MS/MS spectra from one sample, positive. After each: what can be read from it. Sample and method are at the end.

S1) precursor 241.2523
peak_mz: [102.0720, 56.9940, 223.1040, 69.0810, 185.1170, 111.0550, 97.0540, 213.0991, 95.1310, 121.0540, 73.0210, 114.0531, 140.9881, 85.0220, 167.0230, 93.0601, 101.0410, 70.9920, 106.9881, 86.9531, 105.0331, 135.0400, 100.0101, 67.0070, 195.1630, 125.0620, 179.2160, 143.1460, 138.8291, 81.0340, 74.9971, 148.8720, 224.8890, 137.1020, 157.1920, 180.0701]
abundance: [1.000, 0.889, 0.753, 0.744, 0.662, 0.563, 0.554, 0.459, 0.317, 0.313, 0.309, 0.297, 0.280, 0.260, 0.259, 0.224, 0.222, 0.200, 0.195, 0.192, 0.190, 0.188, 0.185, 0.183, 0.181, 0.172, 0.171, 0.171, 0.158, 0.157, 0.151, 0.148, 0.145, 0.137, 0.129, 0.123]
No confident formula. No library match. RT 54.0 min.

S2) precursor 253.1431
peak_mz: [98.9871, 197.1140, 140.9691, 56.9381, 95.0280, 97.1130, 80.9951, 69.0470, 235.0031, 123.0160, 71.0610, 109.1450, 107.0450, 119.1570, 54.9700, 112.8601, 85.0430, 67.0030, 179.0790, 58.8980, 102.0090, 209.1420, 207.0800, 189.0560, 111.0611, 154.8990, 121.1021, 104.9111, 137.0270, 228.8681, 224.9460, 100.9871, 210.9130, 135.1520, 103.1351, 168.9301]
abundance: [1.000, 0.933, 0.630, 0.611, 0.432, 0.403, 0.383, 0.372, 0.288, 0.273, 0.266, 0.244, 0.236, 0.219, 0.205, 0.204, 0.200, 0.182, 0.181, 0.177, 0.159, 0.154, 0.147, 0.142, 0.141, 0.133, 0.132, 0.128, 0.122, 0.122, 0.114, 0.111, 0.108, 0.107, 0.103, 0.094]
No confident formula. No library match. RT 53.9 min.

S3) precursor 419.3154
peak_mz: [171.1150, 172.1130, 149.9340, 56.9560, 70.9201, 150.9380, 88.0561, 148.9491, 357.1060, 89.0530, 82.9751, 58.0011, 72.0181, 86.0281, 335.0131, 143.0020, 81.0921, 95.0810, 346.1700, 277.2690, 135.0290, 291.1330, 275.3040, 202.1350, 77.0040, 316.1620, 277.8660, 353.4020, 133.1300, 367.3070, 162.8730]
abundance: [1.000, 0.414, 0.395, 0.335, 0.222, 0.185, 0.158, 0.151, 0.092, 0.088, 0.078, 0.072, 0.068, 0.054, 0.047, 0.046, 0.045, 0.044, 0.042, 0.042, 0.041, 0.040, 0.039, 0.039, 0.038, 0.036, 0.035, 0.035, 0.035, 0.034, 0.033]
Ion formula probably C26H43O4+. Much of the strong signal is not assigned to this ion. RT 53.9 min.

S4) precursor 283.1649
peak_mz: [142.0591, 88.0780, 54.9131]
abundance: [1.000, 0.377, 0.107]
Ion formula probably C14H23N2O4+. A better scan would help confirm this. Much of the strong signal is not assigned to this ion. RT 53.9 min.

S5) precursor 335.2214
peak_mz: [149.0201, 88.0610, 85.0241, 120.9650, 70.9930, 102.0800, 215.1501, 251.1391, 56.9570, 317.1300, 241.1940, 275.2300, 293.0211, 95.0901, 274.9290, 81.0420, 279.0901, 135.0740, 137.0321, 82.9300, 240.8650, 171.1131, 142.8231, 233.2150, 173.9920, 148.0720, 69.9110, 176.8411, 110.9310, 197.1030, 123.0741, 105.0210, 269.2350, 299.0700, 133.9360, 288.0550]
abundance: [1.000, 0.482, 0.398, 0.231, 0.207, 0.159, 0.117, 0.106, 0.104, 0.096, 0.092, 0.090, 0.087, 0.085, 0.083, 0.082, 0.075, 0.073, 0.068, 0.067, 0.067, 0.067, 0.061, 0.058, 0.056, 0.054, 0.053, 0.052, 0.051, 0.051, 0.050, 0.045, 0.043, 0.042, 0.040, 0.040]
Ion formula probably C20H31O4+. RT 53.9 min.

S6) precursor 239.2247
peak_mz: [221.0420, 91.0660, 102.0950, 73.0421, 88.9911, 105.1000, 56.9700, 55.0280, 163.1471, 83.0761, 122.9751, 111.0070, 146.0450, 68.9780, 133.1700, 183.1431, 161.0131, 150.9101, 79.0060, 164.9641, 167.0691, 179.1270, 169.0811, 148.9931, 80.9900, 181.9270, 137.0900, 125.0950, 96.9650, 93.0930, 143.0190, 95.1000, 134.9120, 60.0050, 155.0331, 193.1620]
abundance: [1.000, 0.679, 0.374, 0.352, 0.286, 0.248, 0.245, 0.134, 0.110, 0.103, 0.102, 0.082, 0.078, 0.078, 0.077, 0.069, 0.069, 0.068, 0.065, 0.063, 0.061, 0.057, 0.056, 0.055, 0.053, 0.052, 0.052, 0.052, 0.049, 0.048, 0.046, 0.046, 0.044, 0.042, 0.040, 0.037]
No confident formula. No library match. RT 54.0 min.

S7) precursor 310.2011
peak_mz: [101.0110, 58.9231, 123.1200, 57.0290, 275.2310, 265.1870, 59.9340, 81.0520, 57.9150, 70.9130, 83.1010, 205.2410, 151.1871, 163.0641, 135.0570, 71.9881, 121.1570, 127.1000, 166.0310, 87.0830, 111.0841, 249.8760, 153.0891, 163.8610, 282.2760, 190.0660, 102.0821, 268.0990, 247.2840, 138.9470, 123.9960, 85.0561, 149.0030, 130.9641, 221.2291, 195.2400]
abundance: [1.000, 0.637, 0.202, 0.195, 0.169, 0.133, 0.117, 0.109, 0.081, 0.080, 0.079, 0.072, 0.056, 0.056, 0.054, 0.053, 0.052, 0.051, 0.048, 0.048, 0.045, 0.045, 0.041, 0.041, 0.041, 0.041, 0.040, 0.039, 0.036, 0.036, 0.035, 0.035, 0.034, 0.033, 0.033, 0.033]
Ion formula probably C17H28NO4+. Much of the strong signal is not assigned to this ion. RT 54.0 min.

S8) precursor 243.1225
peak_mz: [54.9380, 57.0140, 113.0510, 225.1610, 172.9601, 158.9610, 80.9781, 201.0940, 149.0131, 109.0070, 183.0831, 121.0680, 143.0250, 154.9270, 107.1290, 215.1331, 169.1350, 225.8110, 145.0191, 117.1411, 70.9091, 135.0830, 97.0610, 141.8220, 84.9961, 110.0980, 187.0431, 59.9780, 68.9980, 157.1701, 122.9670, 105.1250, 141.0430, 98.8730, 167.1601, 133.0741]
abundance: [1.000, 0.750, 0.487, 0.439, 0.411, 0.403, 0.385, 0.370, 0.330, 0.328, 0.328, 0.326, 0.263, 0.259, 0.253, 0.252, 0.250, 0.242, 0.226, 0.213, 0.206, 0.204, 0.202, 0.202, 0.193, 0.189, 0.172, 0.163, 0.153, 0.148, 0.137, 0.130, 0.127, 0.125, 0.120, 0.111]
Ion formula probably C12H19O5+. Another ion of the same compound would help confirm this. Much of the strong signal is not assigned to this ion. RT 53.9 min.

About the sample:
Sample origin: Homo sapiens
Mass spectrometer: Orbitrap Eclipse
Material: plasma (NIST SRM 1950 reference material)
Method: MS/MS in quadrupole linear ion trap
Data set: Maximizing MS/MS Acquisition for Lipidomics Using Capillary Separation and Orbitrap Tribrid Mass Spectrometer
